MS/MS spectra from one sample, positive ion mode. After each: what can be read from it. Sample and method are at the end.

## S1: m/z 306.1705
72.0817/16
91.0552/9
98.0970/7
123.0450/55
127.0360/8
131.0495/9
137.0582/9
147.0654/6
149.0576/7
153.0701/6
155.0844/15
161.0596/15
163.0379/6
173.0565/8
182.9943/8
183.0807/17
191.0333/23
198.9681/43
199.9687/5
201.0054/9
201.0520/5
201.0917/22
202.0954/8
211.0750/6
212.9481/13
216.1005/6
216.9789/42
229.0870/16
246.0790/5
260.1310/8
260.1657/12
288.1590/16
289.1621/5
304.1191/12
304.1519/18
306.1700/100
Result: Best ion formula, uncertain: C17H24NO4+. Retention time: 0.8 min.

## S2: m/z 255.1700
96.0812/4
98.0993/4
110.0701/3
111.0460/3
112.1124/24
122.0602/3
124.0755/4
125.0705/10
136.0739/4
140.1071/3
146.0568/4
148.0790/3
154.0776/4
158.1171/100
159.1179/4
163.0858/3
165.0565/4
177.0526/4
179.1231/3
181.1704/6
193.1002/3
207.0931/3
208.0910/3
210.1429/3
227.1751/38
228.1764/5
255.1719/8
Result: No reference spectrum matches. Tentative formulas, best first: C13H23N2O3+ 0.53. Top candidate: [M+H]+ of C13H22N2O3. If C13H23N2O3+: assigned ions: 227.1751 C12H23N2O2+, 181.1704 C11H21N2+, 158.1171 C8H16NO2+, 125.0705 C6H9N2O+, 124.0755 C7H10NO+, 112.1124 C7H14N+. Precursor loses CO to 227.1751. Retention time: 1.1 min.

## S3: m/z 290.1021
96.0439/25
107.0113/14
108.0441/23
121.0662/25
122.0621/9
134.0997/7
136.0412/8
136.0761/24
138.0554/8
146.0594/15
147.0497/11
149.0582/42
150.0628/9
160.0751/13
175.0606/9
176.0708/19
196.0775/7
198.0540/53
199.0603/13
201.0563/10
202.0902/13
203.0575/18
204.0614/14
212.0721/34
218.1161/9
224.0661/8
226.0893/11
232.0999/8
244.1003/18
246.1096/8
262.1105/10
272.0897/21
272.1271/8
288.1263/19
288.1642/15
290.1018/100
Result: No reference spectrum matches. Formula: undetermined. Low-mass fragments fit 138.0554 C7H8NO2+, 136.0761 C8H10NO+, 108.0441 C6H6NO+. Possible markers: 136.0761 (tyrosine immonium). Retention time: 1.2 min.

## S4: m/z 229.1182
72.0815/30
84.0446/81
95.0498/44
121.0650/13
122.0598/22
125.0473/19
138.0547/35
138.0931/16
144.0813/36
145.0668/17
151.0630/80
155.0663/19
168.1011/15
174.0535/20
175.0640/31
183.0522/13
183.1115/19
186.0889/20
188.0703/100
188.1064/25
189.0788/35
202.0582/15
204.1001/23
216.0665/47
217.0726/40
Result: Best ion formula, uncertain: C10H17N2O4+. May be an in-source fragment. Retention time: 1.5 min.

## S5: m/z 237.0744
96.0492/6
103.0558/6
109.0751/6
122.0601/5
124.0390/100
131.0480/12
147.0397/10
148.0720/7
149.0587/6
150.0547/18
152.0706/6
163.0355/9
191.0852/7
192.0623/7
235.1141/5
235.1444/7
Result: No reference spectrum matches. Tentative formulas, best first: C6H14N4O4P+ 0.10. Retention time: 1.8 min.

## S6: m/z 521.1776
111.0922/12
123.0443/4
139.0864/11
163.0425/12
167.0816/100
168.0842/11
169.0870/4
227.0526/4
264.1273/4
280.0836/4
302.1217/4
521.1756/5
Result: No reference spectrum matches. Tentative formulas, best first: C25H33N2O6S2+ 0.17. Low-mass fragments fit 167.0816 C8H11N2O2+, 139.0864 C7H11N2O+, 111.0922 C6H11N2+. Retention time: 1.9 min.

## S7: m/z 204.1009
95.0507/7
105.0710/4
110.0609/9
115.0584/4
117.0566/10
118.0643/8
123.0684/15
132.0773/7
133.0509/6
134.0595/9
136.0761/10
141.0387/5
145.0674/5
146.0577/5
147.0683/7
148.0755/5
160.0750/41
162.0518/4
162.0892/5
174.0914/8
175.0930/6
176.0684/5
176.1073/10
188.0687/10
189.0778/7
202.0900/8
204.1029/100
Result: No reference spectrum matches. Formula: undetermined. Precursor loses C2H4 to 176.0684, CH2O to 174.0914, C2H2O to 162.0892. Low-mass fragments fit 136.0761 C8H10NO+, 133.0509 C6H5N4+. Possible markers: 136.0761 (tyrosine immonium). Retention time: 2.8 min.

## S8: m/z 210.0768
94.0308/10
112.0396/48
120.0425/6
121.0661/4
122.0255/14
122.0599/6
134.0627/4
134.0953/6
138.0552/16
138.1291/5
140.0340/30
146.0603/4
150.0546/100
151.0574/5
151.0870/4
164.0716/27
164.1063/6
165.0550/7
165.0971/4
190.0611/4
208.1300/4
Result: Best ion formula, uncertain: C10H12NO4+. Another ion of the same compound would help confirm this. Estimated probability 0.70. Retention time: 2.9 min.
Assigned peaks: m/z 112.0396 C5H6NO2+ (loss of C5H6O2); m/z 122.0599 C7H8NO+ (loss of C3H4O3); m/z 138.0552 C7H8NO2+ (loss of C3H4O2); m/z 140.0340 C6H6NO3+ (loss of C4H6O); m/z 146.0603 C9H8NO+ (loss of CH2O2 + H2O); m/z 150.0546 C8H8NO2+ (loss of C2H4O2); m/z 165.0550 C9H9O3+ (loss of CH3NO)

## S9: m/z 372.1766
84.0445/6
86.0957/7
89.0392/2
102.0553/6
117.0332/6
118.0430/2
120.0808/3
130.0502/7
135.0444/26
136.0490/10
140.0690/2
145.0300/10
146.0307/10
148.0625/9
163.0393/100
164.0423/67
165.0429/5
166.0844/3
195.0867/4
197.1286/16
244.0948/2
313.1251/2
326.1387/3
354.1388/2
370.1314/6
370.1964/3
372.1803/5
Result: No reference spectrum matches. Tentative formulas, best first: C16H26N3O7+ 0.33. Low-mass fragments fit 130.0502 C5H8NO3+, 102.0553 C4H8NO2+, 84.0445 C4H6NO+. Retention time: 3.0 min.

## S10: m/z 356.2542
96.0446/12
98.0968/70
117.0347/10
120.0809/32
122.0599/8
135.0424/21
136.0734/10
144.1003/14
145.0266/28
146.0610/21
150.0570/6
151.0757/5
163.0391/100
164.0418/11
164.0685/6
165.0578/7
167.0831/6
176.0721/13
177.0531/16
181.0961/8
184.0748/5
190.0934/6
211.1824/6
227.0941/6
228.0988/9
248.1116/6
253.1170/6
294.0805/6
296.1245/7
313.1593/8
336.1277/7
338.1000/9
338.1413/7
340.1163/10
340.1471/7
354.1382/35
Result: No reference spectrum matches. Formula: undetermined. Low-mass fragments fit 151.0757 C9H11O2+, 122.0599 C7H8NO+, 120.0809 C8H10N+, 98.0968 C6H12N+, 96.0446 C5H6NO+. Possible markers: 120.0809 (phenylalanine immonium). Retention time: 3.4 min.

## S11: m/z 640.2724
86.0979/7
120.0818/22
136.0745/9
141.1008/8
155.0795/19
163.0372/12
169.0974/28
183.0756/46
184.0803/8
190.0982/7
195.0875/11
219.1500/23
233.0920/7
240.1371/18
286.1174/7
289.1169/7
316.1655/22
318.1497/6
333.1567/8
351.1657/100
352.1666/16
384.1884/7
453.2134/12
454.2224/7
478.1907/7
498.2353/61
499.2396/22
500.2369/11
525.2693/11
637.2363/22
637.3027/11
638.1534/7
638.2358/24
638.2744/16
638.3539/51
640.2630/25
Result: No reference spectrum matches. Formula: undetermined. Precursor loses C12H20O10 to 316.1655. Low-mass fragments fit 169.0974 C8H13N2O2+. Retention time: 4.3 min.

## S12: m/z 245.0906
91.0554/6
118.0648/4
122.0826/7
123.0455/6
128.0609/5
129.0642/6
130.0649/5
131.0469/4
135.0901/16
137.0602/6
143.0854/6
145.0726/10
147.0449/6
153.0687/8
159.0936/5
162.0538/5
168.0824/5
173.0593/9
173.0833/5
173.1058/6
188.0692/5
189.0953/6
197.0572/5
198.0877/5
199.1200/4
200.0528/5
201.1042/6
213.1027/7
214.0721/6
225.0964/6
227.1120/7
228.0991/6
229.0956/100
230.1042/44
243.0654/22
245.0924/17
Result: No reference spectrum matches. Formula: undetermined. Low-mass fragments fit 143.0854 C11H11+, 137.0602 C8H9O2+. Retention time: 4.4 min.

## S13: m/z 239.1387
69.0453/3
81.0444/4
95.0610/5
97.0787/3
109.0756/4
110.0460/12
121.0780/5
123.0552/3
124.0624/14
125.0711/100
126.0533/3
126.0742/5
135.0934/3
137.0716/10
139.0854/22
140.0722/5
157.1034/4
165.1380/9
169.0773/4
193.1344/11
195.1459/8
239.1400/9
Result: Best ion formula, uncertain: C12H19N2O3+. Class: Carboxylic acids and derivatives. Estimated probability 0.71. Retention time: 4.5 min.
Assigned peaks: m/z 95.0610 C5H7N2+ (loss of C7H12O3); m/z 124.0624 C6H8N2O+•; m/z 125.0711 C6H9N2O+ (loss of C6H10O2); m/z 137.0716 C7H9N2O+ (loss of C5H10O2); m/z 165.1380 C10H17N2+ (loss of C2H2O3); m/z 193.1344 C11H17N2O+ (loss of CH2O2); m/z 239.1400 C12H19N2O3+ precursor

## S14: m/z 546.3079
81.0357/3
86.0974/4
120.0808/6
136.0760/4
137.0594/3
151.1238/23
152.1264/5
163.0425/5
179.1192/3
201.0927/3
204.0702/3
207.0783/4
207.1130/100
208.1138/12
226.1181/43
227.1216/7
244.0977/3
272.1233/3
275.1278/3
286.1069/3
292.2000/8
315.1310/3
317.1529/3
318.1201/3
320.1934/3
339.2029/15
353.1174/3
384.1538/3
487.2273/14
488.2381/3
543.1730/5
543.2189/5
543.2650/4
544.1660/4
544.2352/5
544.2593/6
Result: Best ion formula, uncertain: C27H48NO8S+. A better scan would help confirm this. Much of the strong signal is not assigned to this ion. Retention time: 4.9 min.

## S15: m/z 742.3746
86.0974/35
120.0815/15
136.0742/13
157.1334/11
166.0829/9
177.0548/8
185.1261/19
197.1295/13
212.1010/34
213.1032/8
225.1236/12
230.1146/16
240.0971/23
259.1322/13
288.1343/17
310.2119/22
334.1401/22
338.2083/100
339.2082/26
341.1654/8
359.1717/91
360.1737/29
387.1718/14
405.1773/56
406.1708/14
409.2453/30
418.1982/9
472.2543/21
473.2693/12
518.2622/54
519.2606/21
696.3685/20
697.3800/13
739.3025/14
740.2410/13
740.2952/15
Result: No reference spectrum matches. Formula: undetermined. Precursor loses CH2O2 to 696.3685. Low-mass fragments fit 157.1334 C8H17N2O+. Retention time: 5.0 min.

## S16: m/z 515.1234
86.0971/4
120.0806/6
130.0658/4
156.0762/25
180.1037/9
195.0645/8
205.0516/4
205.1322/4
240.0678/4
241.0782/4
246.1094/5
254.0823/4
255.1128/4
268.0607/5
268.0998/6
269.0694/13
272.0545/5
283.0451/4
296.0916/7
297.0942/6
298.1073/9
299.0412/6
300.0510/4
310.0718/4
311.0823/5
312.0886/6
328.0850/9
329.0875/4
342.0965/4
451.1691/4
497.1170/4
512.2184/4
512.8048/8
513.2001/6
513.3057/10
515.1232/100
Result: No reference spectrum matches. Formula: undetermined. Low-mass fragments fit 156.0762 C6H10N3O2+, 120.0806 C8H10N+. Possible markers: 120.0806 (phenylalanine immonium). Retention time: 5.2 min.

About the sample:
Source given for the study: food metagenome
MS platform: maXis
Study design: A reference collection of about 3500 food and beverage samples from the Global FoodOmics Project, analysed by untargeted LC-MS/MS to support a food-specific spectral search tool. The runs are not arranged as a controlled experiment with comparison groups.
Material: food and beverage
Method: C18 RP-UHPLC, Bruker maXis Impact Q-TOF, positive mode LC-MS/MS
Extract: ethanol
Title: Global Foodomics dataset 3500
